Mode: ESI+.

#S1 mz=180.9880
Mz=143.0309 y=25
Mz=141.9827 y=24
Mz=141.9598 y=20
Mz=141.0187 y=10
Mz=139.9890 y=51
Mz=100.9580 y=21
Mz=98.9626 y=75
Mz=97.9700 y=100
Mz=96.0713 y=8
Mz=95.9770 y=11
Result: Likely inorganic or metal-containing ion. tR 3.2 min.

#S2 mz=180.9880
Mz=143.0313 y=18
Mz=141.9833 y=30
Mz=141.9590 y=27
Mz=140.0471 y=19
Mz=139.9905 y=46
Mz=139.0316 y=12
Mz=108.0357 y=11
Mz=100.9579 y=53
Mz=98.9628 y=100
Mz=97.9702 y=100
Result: Likely inorganic or metal-containing ion. tR 3.2 min.

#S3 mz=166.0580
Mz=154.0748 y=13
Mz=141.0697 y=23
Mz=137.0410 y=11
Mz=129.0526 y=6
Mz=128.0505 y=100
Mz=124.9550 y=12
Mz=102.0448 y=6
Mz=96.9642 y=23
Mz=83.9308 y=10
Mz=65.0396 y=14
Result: Unassigned. tR 3.3 min.

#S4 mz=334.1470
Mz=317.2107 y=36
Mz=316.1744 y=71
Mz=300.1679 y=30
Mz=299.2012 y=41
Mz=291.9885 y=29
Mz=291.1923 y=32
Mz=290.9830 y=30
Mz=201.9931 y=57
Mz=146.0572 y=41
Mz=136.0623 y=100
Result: Small ions: 136.0623 C5H6N5+. tR 3.3 min.

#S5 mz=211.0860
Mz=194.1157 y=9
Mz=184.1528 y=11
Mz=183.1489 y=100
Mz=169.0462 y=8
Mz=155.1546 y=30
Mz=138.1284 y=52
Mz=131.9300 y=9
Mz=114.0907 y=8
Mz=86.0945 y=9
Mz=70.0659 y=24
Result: Losses from the precursor: C2H8NO4P to 70.0659. Small ions: 70.0659 C4H8N+. tR 3.3 min.

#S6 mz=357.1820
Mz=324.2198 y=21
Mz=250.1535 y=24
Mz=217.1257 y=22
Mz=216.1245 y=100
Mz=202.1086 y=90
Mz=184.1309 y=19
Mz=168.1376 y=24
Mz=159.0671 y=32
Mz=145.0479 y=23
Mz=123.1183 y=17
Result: Small ions: 159.0671 C8H7N4+. tR 3.3 min.

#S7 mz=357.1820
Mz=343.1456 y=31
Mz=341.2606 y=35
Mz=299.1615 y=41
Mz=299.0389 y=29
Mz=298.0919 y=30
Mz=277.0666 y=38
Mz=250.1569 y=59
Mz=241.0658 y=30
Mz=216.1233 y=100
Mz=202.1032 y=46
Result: Ion formula probably C20H25N2O4+. Some main peaks are unassigned, so the spectrum may be mixed. tR 3.3 min.

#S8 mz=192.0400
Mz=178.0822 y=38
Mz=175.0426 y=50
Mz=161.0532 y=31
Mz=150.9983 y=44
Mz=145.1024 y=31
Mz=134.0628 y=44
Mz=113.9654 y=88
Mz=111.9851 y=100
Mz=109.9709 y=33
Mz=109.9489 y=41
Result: No confident match or formula. tR 3.4 min.

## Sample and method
Species: Lecanicillium psalliotae
Acquired on: Xevo TQ MS
Strain: H35
Medium: brown rice
Project: L psaliote H35 pure compared on three substrates
Tags: Hyperparasite fungi
Accession: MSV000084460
